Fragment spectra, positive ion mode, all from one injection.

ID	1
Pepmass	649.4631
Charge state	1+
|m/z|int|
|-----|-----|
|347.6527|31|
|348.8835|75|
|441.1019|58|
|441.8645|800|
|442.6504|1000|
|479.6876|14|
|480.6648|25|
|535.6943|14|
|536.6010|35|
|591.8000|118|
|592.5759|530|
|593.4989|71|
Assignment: The ion is C42H64O3P+. The selected precursor is its M+2 isotope peak. RT = 1468 s

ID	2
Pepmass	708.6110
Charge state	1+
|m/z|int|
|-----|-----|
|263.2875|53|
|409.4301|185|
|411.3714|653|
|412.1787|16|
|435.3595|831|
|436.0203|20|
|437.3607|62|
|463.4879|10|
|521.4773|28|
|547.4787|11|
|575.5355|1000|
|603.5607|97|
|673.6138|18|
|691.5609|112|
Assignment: The ion is C43H82NO6+. This scan alone may not settle the call. RT = 1474 s

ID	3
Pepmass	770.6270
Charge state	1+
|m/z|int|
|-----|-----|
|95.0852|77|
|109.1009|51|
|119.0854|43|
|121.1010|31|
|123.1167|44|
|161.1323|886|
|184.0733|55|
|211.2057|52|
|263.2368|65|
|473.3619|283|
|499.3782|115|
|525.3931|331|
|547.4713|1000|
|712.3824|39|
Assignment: Tentative composition C48H84NO6+. RT = 1475 s.
Annotated peaks: 95.0852: C7H11+; 109.1009: C8H13+; 119.0854: C9H11+; 123.1167: C9H15+; 161.1323: C12H17+; 211.2057: C14H27O+; 263.2368: C18H31O+; 473.3619: C30H49O4+; 499.3782: C32H51O4+; 525.3931: C34H53O4+; 547.4713: C35H63O4+

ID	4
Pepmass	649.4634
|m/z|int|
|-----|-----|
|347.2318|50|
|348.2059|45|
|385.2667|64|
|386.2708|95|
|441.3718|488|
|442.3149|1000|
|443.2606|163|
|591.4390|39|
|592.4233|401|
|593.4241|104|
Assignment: Tentative composition C42H64O3P+. The selected precursor is its M+2 isotope peak. RT = 1478 s

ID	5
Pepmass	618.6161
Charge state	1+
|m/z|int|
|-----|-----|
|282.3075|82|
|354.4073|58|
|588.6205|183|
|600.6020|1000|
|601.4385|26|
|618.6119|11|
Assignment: The ion is C41H80NO2+. This scan alone may not settle the call. RT = 1483 s

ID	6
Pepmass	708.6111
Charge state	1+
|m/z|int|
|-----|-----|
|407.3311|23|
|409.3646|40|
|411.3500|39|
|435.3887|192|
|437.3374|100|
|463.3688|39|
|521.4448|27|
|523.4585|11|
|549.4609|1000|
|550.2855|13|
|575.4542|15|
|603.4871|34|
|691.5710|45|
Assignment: The ion is C43H82NO6+. This scan alone may not settle the call. Some main peaks are unassigned, so the spectrum may be mixed. RT = 1486 s

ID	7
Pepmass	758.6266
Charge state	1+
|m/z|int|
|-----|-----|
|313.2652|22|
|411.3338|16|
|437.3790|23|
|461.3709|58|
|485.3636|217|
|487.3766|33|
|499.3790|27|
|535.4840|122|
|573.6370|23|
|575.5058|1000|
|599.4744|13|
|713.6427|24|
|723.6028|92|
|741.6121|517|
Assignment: Tentative composition C47H84NO6+. This scan alone may not settle the call. RT = 1489 s

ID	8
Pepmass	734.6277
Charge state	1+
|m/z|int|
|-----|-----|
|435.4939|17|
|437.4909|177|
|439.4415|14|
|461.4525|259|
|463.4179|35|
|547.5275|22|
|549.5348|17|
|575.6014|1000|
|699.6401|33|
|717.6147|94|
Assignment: The ion is C45H84NO6+. Class: Glycerolipids. This scan alone may not settle the call. RT = 1492 s

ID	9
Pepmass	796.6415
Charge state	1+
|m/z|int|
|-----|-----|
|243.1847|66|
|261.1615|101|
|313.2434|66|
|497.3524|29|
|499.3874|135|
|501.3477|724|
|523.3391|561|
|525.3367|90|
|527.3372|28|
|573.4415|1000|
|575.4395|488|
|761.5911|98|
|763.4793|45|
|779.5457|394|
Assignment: Tentative composition C50H86NO6+. This scan alone may not settle the call. RT = 1495 s

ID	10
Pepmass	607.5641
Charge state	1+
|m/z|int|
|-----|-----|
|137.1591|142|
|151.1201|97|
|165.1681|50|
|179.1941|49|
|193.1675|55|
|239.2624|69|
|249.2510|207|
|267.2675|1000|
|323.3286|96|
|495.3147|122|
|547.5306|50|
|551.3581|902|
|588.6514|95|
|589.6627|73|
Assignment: The ion is C39H75O4+. RT = 1496 s

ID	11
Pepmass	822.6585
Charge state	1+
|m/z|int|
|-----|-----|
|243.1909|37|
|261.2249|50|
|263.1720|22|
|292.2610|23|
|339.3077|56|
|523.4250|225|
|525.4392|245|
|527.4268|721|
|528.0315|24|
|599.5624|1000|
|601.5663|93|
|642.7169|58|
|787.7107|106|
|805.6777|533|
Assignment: The ion is C52H88NO6+. Class: Glycerolipids. This scan alone may not settle the call. RT = 1498 s.
Annotated peaks: 523.4250: C31H57NO5+•

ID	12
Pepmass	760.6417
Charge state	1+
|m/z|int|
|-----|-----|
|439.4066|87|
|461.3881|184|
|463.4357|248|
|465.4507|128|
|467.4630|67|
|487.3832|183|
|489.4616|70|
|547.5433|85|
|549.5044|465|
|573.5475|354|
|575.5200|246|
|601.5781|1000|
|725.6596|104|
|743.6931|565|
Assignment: The ion is C47H86NO6+. This scan alone may not settle the call. RT = 1499 s

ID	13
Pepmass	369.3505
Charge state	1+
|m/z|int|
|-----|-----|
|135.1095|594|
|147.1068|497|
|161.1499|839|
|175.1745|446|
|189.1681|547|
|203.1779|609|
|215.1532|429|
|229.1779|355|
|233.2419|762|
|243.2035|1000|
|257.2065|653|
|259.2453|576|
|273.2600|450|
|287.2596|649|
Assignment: Tentative composition C27H45+. This scan alone may not settle the call. Some main peaks are unassigned, so the spectrum may be mixed. RT = 1503 s

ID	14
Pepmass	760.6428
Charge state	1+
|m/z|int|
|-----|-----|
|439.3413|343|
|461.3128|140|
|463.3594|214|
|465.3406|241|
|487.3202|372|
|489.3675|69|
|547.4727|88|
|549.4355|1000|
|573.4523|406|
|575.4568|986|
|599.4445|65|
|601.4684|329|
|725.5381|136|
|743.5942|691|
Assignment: Tentative composition C47H86NO6+. RT = 1507 s

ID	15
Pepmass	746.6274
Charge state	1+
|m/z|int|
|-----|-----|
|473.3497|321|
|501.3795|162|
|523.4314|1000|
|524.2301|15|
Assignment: The ion is C46H84NO6+. This scan alone may not settle the call. RT = 1511 s

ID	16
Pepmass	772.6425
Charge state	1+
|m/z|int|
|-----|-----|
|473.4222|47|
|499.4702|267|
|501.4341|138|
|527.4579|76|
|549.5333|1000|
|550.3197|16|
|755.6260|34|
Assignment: The ion is C48H86NO6+. This scan alone may not settle the call. RT = 1513 s

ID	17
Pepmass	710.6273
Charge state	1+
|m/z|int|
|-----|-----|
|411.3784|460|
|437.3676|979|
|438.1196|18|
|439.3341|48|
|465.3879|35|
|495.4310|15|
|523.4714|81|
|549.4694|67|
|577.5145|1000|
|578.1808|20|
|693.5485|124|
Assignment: Tentative composition C43H84NO6+. RT = 1513 s

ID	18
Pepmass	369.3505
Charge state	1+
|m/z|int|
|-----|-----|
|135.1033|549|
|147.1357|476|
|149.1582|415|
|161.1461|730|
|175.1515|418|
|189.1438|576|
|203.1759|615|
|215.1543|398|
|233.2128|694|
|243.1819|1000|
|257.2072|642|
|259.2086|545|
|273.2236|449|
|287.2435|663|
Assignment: Tentative composition C27H45+. This scan alone may not settle the call. Some main peaks are unassigned, so the spectrum may be mixed. RT = 1517 s

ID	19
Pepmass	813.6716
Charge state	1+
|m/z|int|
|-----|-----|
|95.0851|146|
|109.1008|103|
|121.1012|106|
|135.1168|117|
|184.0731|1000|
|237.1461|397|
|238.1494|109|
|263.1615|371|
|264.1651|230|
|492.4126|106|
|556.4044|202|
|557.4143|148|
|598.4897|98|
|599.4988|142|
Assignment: Fragments with one fitting formula: 135.1168 C10H15+, 121.1012 C9H13+, 109.1008 C8H13+, 95.0851 C7H11+. No confident formula. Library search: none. RT = 1517 s

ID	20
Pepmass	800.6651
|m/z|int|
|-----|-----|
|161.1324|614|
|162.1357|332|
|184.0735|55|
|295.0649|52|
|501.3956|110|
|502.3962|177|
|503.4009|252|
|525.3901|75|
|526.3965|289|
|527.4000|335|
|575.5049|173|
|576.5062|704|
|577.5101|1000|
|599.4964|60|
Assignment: Tentative composition C50H88NO6+. The selected precursor is its M+2 isotope peak. RT = 1520 s

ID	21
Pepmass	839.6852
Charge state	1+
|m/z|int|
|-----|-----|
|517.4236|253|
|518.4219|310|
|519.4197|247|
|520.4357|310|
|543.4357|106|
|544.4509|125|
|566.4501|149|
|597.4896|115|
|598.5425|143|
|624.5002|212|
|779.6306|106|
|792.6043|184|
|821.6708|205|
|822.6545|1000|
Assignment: The ion is C52H91N2O6+. This ion alone may not settle the call. RT = 1521 s.
Annotated peaks: 517.4236: C33H57O4+; 519.4197: C36H55O2+; 520.4357: C32H58NO4+; 543.4357: C30H59N2O6+; 597.4896: C39H65O4+; 624.5002: C40H66NO4+; 779.6306: C49H83N2O5+ (C3H8O lost)

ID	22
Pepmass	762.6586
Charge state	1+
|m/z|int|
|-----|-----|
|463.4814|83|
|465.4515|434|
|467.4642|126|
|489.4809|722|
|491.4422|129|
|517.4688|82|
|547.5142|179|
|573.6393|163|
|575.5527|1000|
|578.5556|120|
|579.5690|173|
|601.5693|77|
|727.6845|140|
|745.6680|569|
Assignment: The ion is C47H88NO6+. This scan alone may not settle the call. RT = 1523 s

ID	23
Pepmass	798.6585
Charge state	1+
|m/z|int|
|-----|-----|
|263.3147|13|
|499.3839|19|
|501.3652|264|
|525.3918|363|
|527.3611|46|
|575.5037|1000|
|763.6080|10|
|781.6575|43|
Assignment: Tentative composition C50H88NO6+. RT = 1525 s.
Annotated peaks: 525.3918: C34H53O4+; 575.5037: C37H67O4+

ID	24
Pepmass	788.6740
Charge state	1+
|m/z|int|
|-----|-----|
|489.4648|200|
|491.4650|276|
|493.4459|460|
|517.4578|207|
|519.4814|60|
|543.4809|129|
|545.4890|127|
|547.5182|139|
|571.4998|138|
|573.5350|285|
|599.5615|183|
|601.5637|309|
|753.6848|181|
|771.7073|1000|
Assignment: Tentative composition C49H90NO6+. RT = 1527 s

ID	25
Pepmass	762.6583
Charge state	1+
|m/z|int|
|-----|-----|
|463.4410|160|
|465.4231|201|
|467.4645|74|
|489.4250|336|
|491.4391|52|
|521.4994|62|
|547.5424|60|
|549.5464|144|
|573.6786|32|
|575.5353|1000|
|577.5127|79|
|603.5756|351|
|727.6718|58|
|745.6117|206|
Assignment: Tentative composition C47H88NO6+. This scan alone may not settle the call. RT = 1532 s

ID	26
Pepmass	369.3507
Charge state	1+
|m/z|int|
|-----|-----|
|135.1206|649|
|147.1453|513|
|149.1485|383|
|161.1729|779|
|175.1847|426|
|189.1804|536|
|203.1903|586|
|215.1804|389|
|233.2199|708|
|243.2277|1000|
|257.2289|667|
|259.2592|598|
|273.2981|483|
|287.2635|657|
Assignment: Tentative composition C27H45+. This scan alone may not settle the call. Some main peaks are unassigned, so the spectrum may be mixed. RT = 1533 s

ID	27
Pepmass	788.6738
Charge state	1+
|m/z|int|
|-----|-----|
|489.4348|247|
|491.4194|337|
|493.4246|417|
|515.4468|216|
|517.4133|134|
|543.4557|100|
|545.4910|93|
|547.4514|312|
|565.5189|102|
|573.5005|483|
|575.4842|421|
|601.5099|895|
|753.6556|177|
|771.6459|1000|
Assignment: The ion is C49H90NO6+. RT = 1535 s

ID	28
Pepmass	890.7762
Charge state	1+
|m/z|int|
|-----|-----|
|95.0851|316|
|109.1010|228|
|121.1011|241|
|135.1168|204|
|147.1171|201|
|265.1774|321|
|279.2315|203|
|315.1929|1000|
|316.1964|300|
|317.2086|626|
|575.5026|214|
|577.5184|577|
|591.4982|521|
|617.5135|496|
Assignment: The ion is C55H104NO7+. Class: Glycerolipids. RT = 1539 s.
Annotated peaks: 95.0851: C7H11+; 109.1010: C8H13+; 121.1011: C9H13+; 135.1168: C10H15+; 147.1171: C11H15+; 279.2315: C18H31O2+; 575.5026: C37H67O4+; 577.5184: C37H69O4+; 591.4982: C37H67O5+; 617.5135: C39H69O5+

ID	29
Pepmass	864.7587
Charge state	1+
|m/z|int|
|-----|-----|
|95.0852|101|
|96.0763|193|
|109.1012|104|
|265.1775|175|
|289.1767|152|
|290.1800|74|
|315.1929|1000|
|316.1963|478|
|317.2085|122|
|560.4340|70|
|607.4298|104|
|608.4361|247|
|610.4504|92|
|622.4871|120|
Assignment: Tentative composition C53H102NO7+. This scan alone may not settle the call. RT = 1539 s

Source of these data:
Sample origin: Homo sapiens
Extract: modified Folch chloroform/methanol
Method: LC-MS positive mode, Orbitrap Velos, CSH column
Material: plasma
Study: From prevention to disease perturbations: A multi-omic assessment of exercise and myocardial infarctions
